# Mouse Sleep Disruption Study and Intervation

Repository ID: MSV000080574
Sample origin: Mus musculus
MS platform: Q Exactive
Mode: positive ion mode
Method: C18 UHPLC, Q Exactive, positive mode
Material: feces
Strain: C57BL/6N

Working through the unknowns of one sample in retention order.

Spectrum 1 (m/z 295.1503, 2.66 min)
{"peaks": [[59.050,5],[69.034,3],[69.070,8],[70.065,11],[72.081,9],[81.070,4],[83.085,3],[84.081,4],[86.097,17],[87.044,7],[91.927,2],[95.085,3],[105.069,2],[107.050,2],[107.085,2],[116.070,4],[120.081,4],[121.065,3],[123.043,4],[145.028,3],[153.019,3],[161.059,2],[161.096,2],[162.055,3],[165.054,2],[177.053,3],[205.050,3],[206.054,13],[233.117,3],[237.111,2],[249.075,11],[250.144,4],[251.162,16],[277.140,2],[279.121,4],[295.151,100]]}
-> Losses from the precursor: H2O to 277.140, CO2 to 251.162. Low-mass fragments fit 87.044 C4H7O2+, 86.097 C5H12N+, 72.081 C4H10N+, 70.065 C4H8N+, 69.070 C5H9+. Often a marker: 86.097 (leucine or isoleucine immonium), 70.065 (proline immonium); isomers are possible. Ranked ion formulas (unconfirmed): C12H27N2O2S2+ 0.11. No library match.

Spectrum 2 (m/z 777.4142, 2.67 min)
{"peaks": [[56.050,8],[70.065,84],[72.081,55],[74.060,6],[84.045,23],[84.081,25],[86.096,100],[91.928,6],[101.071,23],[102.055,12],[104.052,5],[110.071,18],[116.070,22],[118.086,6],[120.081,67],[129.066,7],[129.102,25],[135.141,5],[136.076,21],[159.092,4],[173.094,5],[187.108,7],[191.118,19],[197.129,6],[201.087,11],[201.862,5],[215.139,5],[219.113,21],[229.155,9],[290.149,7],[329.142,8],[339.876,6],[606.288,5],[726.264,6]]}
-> Ion C36H57N8O11+, likely [M+H]+ of C36H56N8O11; structure open.

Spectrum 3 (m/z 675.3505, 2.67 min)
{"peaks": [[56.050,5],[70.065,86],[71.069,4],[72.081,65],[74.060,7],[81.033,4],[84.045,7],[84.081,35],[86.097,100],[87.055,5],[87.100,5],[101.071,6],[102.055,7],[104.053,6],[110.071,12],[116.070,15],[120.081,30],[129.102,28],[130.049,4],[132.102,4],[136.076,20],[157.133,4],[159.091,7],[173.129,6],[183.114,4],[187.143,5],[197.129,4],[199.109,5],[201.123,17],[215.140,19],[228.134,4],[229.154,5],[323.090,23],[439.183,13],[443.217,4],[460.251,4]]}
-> Low-mass fragments fit 120.081 C8H10N+, 86.097 C5H12N+, 84.081 C5H10N+, 72.081 C4H10N+, 70.065 C4H8N+. Often a marker: 120.081 (phenylalanine immonium), 86.097 (leucine or isoleucine immonium), 84.081 (lysine or pipecolate immonium); isomers are possible. No formula scored well. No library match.

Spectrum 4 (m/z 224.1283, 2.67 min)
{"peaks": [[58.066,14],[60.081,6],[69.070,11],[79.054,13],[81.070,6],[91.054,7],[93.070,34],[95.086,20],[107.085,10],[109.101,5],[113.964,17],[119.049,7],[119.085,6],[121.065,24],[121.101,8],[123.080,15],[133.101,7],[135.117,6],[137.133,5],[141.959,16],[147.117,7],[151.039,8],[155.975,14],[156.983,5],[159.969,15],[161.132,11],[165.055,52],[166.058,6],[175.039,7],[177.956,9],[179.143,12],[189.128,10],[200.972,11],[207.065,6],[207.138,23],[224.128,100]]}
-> Losses from the precursor: C3H9N to 165.055, C5H7NO3 to 95.086. Ion formula probably C12H18NO3+.

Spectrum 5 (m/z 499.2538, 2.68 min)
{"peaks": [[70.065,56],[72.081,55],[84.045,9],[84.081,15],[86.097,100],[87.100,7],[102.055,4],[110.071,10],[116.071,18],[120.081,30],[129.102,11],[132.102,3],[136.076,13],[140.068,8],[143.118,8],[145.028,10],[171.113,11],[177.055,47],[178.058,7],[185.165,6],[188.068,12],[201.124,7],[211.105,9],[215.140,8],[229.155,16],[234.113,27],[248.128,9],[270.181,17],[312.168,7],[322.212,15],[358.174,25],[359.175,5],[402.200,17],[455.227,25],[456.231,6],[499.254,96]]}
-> Ion formula probably C26H35N4O6+. This ion alone may not settle the call.

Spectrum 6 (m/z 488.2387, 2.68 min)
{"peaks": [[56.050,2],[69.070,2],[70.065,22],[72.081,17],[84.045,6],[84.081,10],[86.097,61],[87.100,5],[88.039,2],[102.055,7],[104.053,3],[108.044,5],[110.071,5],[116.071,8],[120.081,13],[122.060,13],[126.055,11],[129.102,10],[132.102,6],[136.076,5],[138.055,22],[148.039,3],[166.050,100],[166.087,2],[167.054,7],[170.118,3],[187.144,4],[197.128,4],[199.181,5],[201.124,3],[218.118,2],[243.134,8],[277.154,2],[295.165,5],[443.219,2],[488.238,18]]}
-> Low-mass fragments fit 120.081 C8H10N+, 86.097 C5H12N+, 84.081 C5H10N+, 72.081 C4H10N+, 70.065 C4H8N+. Often a marker: 86.097 (leucine or isoleucine immonium), 70.065 (proline immonium); isomers are possible. No formula scored well. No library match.

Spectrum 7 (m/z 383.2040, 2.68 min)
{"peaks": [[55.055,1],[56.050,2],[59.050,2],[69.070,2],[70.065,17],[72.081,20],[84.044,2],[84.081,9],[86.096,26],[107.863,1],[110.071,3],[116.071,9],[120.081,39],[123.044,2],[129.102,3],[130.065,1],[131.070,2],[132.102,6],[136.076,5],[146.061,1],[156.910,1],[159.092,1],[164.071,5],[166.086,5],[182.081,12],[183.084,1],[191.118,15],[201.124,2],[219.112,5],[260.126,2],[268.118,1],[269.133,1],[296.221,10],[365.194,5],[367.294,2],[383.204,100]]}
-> Losses from the precursor: H2O to 365.194. Low-mass fragments fit 120.081 C8H10N+, 86.096 C5H12N+, 84.081 C5H10N+, 72.081 C4H10N+, 70.065 C4H8N+. Often a marker: 120.081 (phenylalanine immonium), 86.096 (leucine or isoleucine immonium), 84.081 (lysine or pipecolate immonium); isomers are possible. Ranked ion formulas (unconfirmed): C15H31N2O9+ 0.11. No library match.

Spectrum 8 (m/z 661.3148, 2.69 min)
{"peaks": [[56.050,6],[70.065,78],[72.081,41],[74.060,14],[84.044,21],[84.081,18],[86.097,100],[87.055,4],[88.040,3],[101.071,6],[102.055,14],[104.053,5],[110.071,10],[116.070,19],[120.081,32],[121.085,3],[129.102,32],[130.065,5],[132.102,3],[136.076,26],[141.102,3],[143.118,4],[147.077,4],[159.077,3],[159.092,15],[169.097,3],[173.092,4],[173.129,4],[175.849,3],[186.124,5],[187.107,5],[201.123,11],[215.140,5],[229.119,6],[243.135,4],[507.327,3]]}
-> Ion formula probably C30H42N10NaO6+. This ion alone may not settle the call.

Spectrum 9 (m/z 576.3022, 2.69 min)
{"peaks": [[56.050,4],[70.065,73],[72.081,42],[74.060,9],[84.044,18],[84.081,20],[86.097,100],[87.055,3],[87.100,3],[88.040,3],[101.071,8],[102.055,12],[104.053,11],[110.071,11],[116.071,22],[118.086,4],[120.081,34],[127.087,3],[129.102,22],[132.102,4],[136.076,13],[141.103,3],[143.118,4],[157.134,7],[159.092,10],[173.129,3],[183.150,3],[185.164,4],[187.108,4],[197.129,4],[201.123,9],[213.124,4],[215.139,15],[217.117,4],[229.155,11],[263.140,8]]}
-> Ion formula probably C28H42N5O8+. This ion alone may not settle the call.

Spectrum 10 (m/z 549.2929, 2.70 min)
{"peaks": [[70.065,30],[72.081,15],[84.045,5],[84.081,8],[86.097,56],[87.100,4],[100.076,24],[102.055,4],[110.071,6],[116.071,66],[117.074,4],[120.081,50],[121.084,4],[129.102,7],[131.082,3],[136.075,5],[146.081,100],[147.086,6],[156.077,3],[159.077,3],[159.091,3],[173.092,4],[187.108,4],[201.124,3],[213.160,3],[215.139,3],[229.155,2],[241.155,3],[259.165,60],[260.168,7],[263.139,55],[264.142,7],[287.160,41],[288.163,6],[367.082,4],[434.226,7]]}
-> Ion C27H41N4O8+, likely [M+H]+ of C27H40N4O8; structure open.

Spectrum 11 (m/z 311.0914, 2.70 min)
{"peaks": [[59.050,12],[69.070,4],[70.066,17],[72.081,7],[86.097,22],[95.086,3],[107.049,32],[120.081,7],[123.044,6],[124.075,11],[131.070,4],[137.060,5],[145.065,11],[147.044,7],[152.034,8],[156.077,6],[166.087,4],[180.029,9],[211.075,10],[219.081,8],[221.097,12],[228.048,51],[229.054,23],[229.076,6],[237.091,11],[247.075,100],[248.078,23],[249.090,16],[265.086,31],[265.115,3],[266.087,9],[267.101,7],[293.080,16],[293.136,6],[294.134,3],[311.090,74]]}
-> Losses from the precursor: H2O to 293.080, CH2O2 to 265.086, CH2O2 + H2O to 247.075, C2H2O3 to 237.091. Low-mass fragments fit 120.081 C8H10N+, 86.097 C5H12N+, 72.081 C4H10N+, 70.066 C4H8N+, 59.050 C3H7O+. Often a marker: 86.097 (leucine or isoleucine immonium), 70.066 (proline immonium); isomers are possible. No formula scored well. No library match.

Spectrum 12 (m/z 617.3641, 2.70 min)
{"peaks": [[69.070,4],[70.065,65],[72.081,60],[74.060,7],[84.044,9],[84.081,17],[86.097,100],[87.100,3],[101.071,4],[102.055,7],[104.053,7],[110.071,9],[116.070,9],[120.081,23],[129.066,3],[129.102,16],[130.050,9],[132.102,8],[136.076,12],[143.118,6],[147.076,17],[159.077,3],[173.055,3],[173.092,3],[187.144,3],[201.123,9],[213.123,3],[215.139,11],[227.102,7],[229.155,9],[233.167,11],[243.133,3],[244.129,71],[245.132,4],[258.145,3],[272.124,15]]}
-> Composition C31H49N6O7+; not identified further. Class: Polypeptides. A better scan would help confirm this.

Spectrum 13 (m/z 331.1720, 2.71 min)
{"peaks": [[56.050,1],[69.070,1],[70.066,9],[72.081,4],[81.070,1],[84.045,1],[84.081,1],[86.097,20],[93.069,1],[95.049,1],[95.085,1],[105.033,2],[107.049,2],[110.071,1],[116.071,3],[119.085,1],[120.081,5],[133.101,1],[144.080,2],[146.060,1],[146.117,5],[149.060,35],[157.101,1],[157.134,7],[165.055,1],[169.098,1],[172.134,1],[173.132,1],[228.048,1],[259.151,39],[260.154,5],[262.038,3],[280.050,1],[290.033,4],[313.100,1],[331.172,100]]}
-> Low-mass fragments fit 120.081 C8H10N+, 116.071 C5H10NO2+, 86.097 C5H12N+, 72.081 C4H10N+, 70.066 C4H8N+. Often a marker: 86.097 (leucine or isoleucine immonium), 70.066 (proline immonium); isomers are possible. No formula scored well. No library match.

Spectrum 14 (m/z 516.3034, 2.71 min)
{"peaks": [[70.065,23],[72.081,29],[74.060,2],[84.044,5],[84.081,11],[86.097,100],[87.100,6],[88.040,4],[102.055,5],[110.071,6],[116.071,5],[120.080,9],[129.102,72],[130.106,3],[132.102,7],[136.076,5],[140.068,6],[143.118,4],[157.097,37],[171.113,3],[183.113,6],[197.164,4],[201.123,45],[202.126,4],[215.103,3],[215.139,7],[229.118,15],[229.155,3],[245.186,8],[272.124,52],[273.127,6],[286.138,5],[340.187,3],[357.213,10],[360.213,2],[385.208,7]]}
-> Ion C23H42N5O8+, likely [M+H]+ of C23H41N5O8; structure open.

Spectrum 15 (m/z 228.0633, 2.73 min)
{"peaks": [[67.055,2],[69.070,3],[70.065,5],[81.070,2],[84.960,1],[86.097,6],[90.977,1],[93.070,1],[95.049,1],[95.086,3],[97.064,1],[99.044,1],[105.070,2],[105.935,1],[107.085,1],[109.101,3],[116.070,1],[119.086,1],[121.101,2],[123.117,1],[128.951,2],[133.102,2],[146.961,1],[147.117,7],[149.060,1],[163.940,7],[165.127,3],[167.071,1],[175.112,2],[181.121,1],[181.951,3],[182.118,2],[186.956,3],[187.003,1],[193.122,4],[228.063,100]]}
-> Likely iron adduct ion: FeC4H18N3O4+. A better scan would help confirm this.

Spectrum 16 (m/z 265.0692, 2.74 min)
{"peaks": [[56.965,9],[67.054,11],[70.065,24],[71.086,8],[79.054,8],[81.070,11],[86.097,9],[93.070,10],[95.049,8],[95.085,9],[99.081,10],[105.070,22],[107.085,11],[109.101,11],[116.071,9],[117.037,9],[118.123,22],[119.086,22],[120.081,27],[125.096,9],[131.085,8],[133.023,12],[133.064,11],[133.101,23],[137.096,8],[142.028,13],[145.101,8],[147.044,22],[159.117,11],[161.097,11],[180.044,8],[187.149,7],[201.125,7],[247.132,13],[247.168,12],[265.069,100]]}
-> Low-mass fragments fit 119.086 C9H11+, 105.070 C8H9+, 81.070 C6H9+, 70.065 C4H8N+, 67.054 C5H7+. Often a marker: 70.065 (proline immonium); isomers are possible. No formula scored well. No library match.
